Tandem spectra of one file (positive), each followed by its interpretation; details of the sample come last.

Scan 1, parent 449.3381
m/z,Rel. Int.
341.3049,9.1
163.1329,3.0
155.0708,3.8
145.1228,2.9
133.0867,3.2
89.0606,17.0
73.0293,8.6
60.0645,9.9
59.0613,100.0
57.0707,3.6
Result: Tentative formulas, best first: C26H45N2O4+ (score 0.56, explains 75%). The first would be C26H44N2O4 as [M+H]+. Assuming C26H45N2O4+: assigned ions: 341.3049 C21H41O3+, 73.0293 C3H5O2+, 59.0613 C2H7N2+. Retention time: 7.0 min.

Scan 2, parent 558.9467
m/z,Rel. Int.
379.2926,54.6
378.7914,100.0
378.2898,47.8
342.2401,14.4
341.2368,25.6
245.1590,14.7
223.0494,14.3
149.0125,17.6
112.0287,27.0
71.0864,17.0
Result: Fragments with one fitting formula: 71.0864 C5H11+. Retention time: 6.7 min.

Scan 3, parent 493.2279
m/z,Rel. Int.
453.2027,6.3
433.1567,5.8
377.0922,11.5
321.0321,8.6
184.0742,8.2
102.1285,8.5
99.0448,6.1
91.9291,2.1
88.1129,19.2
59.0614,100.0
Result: Fragments with one fitting formula: 102.1285 C6H16N+, 88.1129 C5H14N+, 59.0614 C2H7N2+. Retention time: 2.6 min.

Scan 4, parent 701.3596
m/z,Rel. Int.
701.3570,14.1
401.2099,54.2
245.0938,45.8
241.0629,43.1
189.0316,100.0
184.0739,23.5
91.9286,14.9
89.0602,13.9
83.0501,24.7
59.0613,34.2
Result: Tentative composition C35H59O10P2+. Retention time: 6.4 min.
Structure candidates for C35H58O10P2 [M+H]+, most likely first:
- 14% COP(=O)(OCC(CO)(CO)COP(=O)(OC)Oc1ccc(C(C)(C)C)cc1C(C)(C)C)Oc1ccc(C(C)(C)C)cc1C(C)(C)C (in silico)
- 86% not listed
Annotated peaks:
- 83.0501 C5H7O+
- 189.0316 C7H10O4P+
- 241.0629 C11H14O4P+
- 245.0938 C11H18O4P+
- 401.2099 C20H34O6P+
- 701.3570 precursor

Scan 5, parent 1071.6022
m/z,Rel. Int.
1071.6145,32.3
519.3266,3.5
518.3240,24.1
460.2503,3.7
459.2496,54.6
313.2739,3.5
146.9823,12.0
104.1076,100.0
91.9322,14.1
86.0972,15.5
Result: Fragments with one fitting formula: 104.1076 C5H14NO+, 86.0972 C5H12N+. Retention time: 3.9 min.

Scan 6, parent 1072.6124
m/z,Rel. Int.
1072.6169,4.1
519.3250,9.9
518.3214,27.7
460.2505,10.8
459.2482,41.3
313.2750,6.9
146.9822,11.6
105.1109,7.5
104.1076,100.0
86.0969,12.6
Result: Fragments with one fitting formula: 104.1076 C5H14NO+, 86.0969 C5H12N+. Retention time: 3.9 min.

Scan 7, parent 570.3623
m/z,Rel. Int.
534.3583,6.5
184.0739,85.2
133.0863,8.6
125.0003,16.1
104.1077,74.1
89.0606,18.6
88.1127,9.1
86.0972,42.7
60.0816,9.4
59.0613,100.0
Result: Fragments with one fitting formula: 104.1077 C5H14NO+, 89.0606 C4H9O2+, 88.1127 C5H14N+, 86.0972 C5H12N+, 60.0816 C3H10N+, 59.0613 C2H7N2+. Retention time: 3.6 min.

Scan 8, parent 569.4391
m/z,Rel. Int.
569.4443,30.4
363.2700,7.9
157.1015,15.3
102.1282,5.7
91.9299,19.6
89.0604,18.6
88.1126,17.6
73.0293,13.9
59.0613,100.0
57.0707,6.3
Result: Fragments with one fitting formula: 102.1282 C6H16N+, 89.0604 C4H9O2+, 88.1126 C5H14N+, 73.0293 C3H5O2+, 59.0613 C2H7N2+, 57.0707 C4H9+. Retention time: 6.3 min.

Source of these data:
Sample origin: Homo sapiens
Instrument: Q-Exactive
Preparation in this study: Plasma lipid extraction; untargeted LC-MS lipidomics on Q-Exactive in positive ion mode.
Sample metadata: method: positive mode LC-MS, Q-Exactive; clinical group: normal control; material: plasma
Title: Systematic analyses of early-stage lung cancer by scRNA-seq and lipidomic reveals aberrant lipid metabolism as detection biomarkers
